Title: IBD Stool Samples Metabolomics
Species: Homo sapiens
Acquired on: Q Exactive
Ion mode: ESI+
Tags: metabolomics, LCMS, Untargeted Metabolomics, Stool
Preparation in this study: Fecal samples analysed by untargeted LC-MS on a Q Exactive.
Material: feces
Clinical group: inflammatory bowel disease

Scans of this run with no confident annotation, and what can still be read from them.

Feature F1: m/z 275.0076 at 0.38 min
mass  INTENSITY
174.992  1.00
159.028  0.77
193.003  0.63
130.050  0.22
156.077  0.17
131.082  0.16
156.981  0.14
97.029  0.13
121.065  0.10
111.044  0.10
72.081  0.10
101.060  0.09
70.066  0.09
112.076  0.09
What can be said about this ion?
Low-mass fragments fit 111.044 C6H7O2+, 97.029 C5H5O2+, 72.081 C4H10N+, 70.066 C4H8N+. No confident formula. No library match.

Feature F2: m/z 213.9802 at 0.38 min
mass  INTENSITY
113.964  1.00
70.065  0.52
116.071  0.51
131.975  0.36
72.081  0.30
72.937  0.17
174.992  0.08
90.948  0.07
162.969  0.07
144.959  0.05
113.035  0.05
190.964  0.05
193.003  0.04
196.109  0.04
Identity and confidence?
Likely inorganic or metal-containing ion.

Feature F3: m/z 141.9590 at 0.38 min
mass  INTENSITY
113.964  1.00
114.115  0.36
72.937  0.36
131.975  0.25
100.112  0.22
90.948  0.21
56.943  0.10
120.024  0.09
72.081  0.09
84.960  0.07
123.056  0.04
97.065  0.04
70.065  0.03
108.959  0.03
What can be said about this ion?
Likely inorganic or metal-containing ion.

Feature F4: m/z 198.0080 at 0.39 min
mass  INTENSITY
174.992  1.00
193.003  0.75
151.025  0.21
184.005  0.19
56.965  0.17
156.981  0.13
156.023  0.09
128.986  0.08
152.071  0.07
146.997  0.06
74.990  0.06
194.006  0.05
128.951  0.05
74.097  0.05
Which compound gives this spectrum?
Likely metal adduct ion.

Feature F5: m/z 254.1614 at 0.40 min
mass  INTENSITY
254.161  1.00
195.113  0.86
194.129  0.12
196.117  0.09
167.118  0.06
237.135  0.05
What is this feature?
Tentatively Verpacamide A, NC(N)=NCCCC1NC(=O)C2CCCN2C1=O or a related isomer (C11H19N5O2, [M+H]+). Likely class: Carboxylic acids and derivatives.
Annotated peaks: 254.161 precursor; 237.135 C11H17N4O2+ loss of NH3; 195.113 C10H15N2O2+ loss of CH5N3; 194.129 C10H16N3O+ loss of CH4N2O; 167.118 C9H15N2O+ loss of C2H5N3O
Possible structures for C11H19N5O2 [M+H]+ (probability): Verpacamide A, NC(N)=NCCCC1NC(=O)C2CCCN2C1=O: 0.60; something else: 0.40

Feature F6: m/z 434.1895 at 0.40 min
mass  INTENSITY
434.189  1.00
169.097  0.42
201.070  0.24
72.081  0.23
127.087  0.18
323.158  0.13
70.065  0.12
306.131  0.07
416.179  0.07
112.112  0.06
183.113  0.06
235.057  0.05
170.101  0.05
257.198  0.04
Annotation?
Ion C17H32N5O4S2+, likely [M+H]+ of C17H31N5O4S2; structure open.
Annotated peaks: 434.189 precursor; 416.179 C17H30N5O3S2+ loss of H2O; 323.158 C12H27N4O2S2+; 306.131 C12H24N3O2S2+; 257.198 C12H25N4O2+; 235.057 C8H15N2O2S2+; 183.113 C9H15N2O2+; 169.097 C8H13N2O2+; 127.087 C6H11N2O+; 112.112 C7H14N+; 72.081 C4H10N+; 70.065 C4H8N+

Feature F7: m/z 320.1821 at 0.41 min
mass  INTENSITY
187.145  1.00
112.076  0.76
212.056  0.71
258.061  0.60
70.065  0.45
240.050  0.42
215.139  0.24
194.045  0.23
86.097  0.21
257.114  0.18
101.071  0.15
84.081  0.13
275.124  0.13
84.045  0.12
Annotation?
Ion C13H26N3O6+, likely [M+H]+ of C13H25N3O6; structure open. A better scan would help confirm this.
Annotated peaks: 275.124 C11H19N2O6+ loss of C2H7N; 257.114 C11H17N2O5+ loss of C2H9NO; 215.139 C10H19N2O3+; 187.145 C9H19N2O2+; 112.076 C6H10NO+; 101.071 C4H9N2O+; 86.097 C5H12N+; 84.081 C5H10N+; 84.045 C4H6NO+; 70.065 C4H8N+

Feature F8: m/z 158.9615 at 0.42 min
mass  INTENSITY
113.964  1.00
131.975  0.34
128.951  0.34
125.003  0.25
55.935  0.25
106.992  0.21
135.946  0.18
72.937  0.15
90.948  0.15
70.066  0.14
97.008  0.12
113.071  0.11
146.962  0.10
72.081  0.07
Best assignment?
Likely inorganic or metal-containing ion.
